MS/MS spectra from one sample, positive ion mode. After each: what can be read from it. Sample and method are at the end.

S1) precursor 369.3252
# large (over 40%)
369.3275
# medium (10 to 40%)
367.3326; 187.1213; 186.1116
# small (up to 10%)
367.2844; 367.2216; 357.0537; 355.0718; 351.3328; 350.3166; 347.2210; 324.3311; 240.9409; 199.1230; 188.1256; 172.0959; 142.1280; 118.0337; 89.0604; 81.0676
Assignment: Best ion formula, uncertain: C25H41N2+. A better scan would help confirm this. Elutes at 9.4 min.

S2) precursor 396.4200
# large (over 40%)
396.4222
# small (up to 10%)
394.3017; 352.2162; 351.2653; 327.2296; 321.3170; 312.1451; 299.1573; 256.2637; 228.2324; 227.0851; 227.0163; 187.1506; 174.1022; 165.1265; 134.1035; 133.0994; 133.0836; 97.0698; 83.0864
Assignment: Best ion formula, uncertain: C26H54NO+. A better scan would help confirm this. Elutes at 9.4 min.

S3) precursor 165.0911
# large (over 40%)
165.0910 [precursor]
# medium (10 to 40%)
148.0869; 137.0959 [C9H13O+ (loss of CO)]; 124.0874
# small (up to 10%)
138.0991; 107.0607; 95.0855 [C7H11+ (loss of C3H2O2)]; 91.0545 [C7H7+ (loss of C3H6O2)]
Assignment: Likely formula C10H12O2 ([M+H]+, ion C10H13O2+). Estimated probability 0.83. Elutes at 9.2 min.
Ranked candidates for C10H12O2 [M+H]+: Thymoquinone, CC1=CC(=O)C(C(C)C)=CC1=O 0.05; Duroquinone, CC1=C(C)C(=O)C(C)=C(C)C1=O 0.05; 2-ethyl-4-oxoocta-2,5,7-trienal, C=CC=CC(=O)C=C(C=O)CC 0.03; not listed 0.87

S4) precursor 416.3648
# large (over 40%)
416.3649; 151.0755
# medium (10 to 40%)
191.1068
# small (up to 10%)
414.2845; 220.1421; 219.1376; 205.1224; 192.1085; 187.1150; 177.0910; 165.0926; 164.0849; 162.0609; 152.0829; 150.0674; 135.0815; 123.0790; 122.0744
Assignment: By mass alone: 151.0755 C9H11O2+. Tentative formulas, best first: C24H51NO2P+, score 0.11. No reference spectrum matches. Elutes at 9.4 min.

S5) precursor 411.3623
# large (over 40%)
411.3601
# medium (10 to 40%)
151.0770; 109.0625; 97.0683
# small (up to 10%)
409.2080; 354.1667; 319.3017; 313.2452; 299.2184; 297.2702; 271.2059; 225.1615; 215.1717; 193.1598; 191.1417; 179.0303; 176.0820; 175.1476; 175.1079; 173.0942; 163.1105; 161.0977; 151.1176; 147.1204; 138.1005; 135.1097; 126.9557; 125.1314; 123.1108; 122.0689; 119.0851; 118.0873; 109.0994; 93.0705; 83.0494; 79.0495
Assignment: Best ion formula, uncertain: C29H47O+. A better scan would help confirm this. Elutes at 9.4 min.

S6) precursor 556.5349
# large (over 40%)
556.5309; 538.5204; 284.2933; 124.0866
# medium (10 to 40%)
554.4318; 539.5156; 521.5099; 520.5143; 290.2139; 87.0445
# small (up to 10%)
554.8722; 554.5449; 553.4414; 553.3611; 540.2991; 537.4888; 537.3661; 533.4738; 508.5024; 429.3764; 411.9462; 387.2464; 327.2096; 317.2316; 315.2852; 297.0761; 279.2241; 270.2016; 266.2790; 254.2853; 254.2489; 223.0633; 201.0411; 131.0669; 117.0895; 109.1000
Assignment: Neutral losses: 2 H2O to 520.5143. By mass alone: 124.0866 C6H10N3+, 87.0445 C4H7O2+. No confident formula. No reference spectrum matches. Elutes at 9.4 min.

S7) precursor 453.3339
# large (over 40%)
453.3328 [precursor]; 187.0374 [C4H12O6P+]
# medium (10 to 40%)
188.0406; 98.9835 [H4O4P+]
# small (up to 10%)
451.2272; 450.3780; 437.2254; 435.3344; 433.3868; 426.3033; 411.2693; 391.2143; 363.2734; 249.1281; 239.2385; 225.1145; 205.0300; 195.1355; 116.9954; 87.0430
Assignment: Best ion formula, uncertain: C23H50O6P+. A better scan would help confirm this. Estimated probability 0.79. Elutes at 9.2 min.
Ranked candidates for C23H49O6P [M+H]+: 2,3-dihydroxypropyl icosyl hydrogen phosphate, CCCCCCCCCCCCCCCCCCCCOP(=O)(O)OCC(O)CO 0.08; CC(C)(CCCCCO)CCCCOCCCCC(C)(C)CCCCOP(=O)(O)O 0.03; not listed 0.89

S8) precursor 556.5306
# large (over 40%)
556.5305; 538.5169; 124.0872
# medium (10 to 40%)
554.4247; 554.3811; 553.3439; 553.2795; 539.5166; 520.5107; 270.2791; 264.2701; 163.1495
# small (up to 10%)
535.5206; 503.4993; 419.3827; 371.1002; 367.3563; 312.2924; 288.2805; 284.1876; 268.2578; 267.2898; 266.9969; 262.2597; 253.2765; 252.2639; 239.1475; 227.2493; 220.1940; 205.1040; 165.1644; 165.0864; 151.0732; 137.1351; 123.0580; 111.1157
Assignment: Best ion formula, uncertain: C34H70NO4+. Elutes at 9.2 min.

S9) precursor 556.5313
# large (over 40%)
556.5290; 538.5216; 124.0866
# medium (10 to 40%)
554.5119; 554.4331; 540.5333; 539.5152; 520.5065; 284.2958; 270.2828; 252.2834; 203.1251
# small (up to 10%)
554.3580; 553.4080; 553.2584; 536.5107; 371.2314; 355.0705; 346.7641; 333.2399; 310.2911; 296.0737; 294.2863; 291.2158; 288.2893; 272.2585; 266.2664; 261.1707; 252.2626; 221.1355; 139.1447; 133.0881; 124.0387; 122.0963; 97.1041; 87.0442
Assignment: Ion formula C34H70NO4+; adduct and structure open. A better scan would help confirm this. Elutes at 9.3 min.

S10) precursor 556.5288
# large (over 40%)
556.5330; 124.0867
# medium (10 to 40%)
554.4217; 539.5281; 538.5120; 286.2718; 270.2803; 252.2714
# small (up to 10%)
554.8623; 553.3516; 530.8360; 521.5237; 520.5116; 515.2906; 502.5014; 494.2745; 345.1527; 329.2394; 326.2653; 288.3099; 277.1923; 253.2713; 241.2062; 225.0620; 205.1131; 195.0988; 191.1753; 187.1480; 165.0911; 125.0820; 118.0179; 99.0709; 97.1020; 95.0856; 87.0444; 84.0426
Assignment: Best ion formula, uncertain: C34H70NO4+. Elutes at 9.3 min.

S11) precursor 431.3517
# large (over 40%)
165.0909 [C10H13O2+]
# medium (10 to 40%)
431.3519 [precursor]; 429.3737; 166.0947; 98.9844
# small (up to 10%)
429.2790; 233.1544 [C15H21O2+]; 207.1012; 205.1252; 191.1065 [C12H15O2+]; 177.0891; 175.1093; 167.1003; 167.0693; 165.0545; 163.1123 [C11H15O+]; 151.0768; 149.0956; 137.0965 [C9H13O+]; 135.0818
Assignment: Ion formula C28H47O3+; adduct and structure open. A better scan would help confirm this. Estimated probability 0.94. Elutes at 9.2 min.

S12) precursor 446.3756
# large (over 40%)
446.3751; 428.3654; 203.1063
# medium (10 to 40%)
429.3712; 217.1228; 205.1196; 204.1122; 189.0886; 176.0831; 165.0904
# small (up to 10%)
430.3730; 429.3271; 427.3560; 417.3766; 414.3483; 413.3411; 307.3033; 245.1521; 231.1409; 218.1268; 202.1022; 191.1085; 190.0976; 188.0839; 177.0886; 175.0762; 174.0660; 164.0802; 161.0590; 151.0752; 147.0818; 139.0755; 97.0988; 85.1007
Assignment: Neutral losses: H2O to 428.3654. By mass alone: 139.0755 C8H11O2+. Tentative formulas, best first: C25H53NO3P+, score 0.48. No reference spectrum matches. Elutes at 9.2 min.

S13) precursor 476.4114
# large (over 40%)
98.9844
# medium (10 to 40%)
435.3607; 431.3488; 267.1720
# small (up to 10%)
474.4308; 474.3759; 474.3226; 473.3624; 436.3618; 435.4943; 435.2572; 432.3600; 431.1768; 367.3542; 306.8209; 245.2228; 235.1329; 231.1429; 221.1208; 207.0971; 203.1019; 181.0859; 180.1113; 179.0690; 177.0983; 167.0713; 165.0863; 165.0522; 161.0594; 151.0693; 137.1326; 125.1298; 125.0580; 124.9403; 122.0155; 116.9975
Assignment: Best ion formula, uncertain: C30H54NO3+. A better scan would help confirm this. Some main peaks are unassigned, so the spectrum may be mixed. Elutes at 9.2 min.

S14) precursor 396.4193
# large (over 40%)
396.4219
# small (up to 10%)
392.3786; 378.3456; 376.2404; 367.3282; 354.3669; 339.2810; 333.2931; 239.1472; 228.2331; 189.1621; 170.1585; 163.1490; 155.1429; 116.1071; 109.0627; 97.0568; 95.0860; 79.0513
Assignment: Best ion formula, uncertain: C26H54NO+. A better scan would help confirm this. Elutes at 9.4 min.

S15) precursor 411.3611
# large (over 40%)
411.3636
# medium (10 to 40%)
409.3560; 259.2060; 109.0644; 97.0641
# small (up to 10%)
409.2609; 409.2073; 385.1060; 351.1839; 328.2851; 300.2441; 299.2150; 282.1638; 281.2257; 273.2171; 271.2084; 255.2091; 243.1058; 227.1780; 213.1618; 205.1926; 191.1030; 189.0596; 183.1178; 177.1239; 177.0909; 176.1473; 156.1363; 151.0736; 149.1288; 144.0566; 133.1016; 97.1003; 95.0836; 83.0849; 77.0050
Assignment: Ion formula C29H47O+; adduct and structure open. A better scan would help confirm this. Elutes at 9.4 min.

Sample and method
Source: Homo sapiens
Acquired on: maXis
Preparation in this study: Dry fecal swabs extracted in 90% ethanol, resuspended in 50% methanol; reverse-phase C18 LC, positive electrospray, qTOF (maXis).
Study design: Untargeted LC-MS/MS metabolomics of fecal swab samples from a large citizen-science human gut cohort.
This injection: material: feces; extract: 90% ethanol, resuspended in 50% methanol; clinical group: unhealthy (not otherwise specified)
Dataset: AmericanGut3K dataset
MassIVE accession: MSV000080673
